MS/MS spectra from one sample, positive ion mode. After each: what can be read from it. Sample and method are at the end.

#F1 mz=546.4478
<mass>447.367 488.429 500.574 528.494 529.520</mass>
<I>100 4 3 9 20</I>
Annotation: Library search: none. Ranked ion formulas (unconfirmed): C34H60NO4+ (30% of fragment height). tR 4711 s.

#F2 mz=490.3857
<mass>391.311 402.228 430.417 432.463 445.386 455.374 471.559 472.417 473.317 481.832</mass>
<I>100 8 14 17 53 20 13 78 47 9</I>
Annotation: Best ion formula, uncertain: C30H52NO4+. tR 4717 s.

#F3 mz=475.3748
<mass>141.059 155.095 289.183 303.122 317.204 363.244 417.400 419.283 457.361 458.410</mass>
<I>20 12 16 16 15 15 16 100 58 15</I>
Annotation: Best ion formula, uncertain: C30H51O4+. Much of the strong signal is not assigned to this ion. tR 4733 s.

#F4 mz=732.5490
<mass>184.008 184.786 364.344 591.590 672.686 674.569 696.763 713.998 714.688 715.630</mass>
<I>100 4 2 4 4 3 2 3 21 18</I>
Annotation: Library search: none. Ranked ion formulas (unconfirmed): C40H79NO8P+ (36% of fragment height). tR 4807 s.

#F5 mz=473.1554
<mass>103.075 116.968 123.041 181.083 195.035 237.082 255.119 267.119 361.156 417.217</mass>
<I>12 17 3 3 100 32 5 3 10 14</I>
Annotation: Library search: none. Formula: undetermined. Fragments with one fitting formula: 103.075 C5H11O2+. tR 4817 s.

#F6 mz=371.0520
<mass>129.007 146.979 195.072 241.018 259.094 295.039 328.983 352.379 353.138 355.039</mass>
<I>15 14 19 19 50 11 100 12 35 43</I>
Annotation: Likely metal adduct ion. This scan alone may not settle the call. tR 4850 s.

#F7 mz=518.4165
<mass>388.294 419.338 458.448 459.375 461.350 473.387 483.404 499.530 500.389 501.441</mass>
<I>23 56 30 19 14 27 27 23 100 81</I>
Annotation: Best ion formula, uncertain: C32H56NO4+. This scan alone may not settle the call. tR 4857 s.

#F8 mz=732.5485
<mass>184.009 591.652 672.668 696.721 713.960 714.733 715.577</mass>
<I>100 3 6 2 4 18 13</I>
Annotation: Best ion formula, uncertain: C40H79NO8P+. This scan alone may not settle the call. tR 4866 s.

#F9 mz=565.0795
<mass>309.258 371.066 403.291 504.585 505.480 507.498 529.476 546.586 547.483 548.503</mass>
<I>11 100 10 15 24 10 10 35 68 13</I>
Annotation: Best ion formula, uncertain: C16H27N2O16P2+. tR 4868 s.

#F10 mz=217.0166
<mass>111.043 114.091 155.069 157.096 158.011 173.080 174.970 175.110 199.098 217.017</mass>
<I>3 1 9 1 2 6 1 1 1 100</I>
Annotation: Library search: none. Formula: undetermined. Losses from the precursor: C3H6 to 174.970. Fragments with one fitting formula: 111.043 C6H7O2+. tR 4870 s.

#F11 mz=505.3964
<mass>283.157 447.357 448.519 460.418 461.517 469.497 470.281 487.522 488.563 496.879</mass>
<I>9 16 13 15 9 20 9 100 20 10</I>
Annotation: Best ion formula, uncertain: C30H53N2O4+. This scan alone may not settle the call. Much of the strong signal is not assigned to this ion. tR 4873 s.

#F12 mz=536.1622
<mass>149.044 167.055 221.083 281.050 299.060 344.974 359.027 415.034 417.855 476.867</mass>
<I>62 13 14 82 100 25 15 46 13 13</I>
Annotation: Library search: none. Formula: undetermined. Fragments with one fitting formula: 149.044 C5H9O5+. tR 4890 s.

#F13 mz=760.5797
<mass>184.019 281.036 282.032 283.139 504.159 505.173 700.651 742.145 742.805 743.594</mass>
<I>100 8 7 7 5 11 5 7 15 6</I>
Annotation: Best ion formula, uncertain: C42H83NO8P+. Much of the strong signal is not assigned to this ion. tR 4914 s.

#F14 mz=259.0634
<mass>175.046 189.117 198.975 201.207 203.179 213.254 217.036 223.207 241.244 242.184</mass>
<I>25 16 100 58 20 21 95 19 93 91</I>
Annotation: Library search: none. Formula: undetermined. tR 4925 s.

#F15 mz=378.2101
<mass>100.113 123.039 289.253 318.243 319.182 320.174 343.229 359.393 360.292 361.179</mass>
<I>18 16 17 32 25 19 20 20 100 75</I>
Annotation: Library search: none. Formula: undetermined. tR 4932 s.

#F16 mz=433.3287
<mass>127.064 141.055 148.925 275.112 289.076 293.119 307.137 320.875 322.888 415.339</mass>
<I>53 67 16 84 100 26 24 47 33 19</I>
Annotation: Best ion formula, uncertain: C27H45O4+. Much of the strong signal is not assigned to this ion. tR 4937 s.

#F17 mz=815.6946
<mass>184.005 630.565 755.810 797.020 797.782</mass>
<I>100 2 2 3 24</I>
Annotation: Best ion formula, uncertain: C47H96N2O6P+. This scan alone may not settle the call. Much of the strong signal is not assigned to this ion. tR 4938 s.

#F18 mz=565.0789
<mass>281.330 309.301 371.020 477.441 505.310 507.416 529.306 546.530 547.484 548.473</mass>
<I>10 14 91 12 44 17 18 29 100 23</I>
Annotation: Best ion formula, uncertain: C16H27N2O16P2+. tR 4957 s.

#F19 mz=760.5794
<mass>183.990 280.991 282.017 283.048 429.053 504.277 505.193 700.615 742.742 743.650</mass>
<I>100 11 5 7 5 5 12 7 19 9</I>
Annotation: A weak lead: PC 34:1, C42H83NO8P, [M]+. tR 4981 s.

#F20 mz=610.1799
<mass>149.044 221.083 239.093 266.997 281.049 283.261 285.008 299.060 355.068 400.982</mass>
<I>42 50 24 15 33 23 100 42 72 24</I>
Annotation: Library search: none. Formula: undetermined. Fragments with one fitting formula: 149.044 C5H9O5+. tR 4982 s.

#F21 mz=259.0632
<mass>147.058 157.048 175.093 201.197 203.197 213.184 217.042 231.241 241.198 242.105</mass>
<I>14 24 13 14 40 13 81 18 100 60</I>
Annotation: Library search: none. Formula: undetermined. tR 4986 s.

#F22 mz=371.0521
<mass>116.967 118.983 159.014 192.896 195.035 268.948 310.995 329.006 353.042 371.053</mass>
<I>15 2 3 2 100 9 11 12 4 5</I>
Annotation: Likely metal adduct ion. tR 5033 s.

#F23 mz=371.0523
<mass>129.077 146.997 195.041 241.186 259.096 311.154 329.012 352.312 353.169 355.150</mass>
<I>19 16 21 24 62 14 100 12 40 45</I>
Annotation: Likely metal adduct ion. This scan alone may not settle the call. tR 5095 s.

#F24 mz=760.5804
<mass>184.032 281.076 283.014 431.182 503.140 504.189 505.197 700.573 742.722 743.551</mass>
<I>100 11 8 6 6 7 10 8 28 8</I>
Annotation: The ion is C42H83NO8P+. tR 5107 s.

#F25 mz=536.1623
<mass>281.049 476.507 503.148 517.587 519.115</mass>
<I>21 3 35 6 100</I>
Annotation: Likely siloxane background ion. This scan alone may not settle the call. tR 5135 s.

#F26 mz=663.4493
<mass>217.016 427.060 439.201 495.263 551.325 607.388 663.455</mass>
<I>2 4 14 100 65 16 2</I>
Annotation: Fragments: 551.325 C34H48O4P+, 495.263 C30H40O4P+. [M+H]+ of C42H63O4P, probably Tris(2,4-di-tert-butylphenyl)phosphate, CC(C)(C)c1ccc(OP(=O)(Oc2ccc(C(C)(C)C)cc2C(C)(C)C)Oc2ccc(C(C)(C)C)cc2C(C)(C)C)c(C(C)(C)C)c1. Class: Organic phosphoric acids and derivatives. tR 5138 s.
Structure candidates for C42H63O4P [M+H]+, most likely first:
Tris(2,4-di-tert-butylphenyl)phosphate, CC(C)(C)c1ccc(OP(=O)(Oc2ccc(C(C)(C)C)cc2C(C)(C)C)Oc2ccc(C(C)(C)C)cc2C(C)(C)C)c(C(C)(C)C)c1 0.80
tris(3,5-ditert-butylphenyl) phosphate, CC(C)(C)c1cc(OP(=O)(Oc2cc(C(C)(C)C)cc(C(C)(C)C)c2)Oc2cc(C(C)(C)C)cc(C(C)(C)C)c2)cc(C(C)(C)C)c1 0.04
not listed 0.16

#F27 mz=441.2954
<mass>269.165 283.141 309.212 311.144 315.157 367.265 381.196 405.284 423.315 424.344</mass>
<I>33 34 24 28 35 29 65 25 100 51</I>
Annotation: Best ion formula, uncertain: C26H42NaO4+. This ion alone may not settle the call. tR 5142 s.

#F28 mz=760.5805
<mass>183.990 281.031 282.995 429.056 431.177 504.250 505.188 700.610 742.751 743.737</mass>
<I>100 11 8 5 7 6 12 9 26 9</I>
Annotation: Best ion formula, uncertain: C42H83NO8P+. This scan alone may not settle the call. Much of the strong signal is not assigned to this ion. tR 5166 s.

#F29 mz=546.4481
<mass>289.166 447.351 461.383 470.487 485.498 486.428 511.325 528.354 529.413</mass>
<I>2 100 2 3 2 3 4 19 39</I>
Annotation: Best ion formula, uncertain: C34H60NO4+. tR 5208 s.

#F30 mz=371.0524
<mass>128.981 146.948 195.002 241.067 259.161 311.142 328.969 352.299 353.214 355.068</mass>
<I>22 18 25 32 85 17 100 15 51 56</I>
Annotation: Likely metal adduct ion. This scan alone may not settle the call. tR 5219 s.

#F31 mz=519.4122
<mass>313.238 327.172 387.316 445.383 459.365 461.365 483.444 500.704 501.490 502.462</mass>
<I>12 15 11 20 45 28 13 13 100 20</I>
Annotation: Best ion formula, uncertain: C31H55N2O4+. This scan alone may not settle the call. Much of the strong signal is not assigned to this ion. tR 5224 s.

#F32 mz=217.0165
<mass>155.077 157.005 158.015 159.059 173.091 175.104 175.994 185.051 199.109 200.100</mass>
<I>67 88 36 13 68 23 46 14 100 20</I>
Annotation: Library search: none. Formula: undetermined. tR 5234 s.

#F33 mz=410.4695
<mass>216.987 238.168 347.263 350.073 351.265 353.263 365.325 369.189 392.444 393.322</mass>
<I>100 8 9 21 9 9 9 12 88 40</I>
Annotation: Best ion formula, uncertain: C28H60N+. tR 5254 s.

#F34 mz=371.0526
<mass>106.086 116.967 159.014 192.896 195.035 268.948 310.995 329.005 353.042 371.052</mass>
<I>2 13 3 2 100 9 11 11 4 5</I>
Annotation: Likely metal adduct ion. tR 5280 s.

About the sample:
Sample origin: Mus musculus
Instrument: LTQ Orbitrap Velos Pro
This injection: material: lung; time: 4 days; method: lipidomics LC-MS/MS positive mode, LTQ Orbitrap Velos Pro
Data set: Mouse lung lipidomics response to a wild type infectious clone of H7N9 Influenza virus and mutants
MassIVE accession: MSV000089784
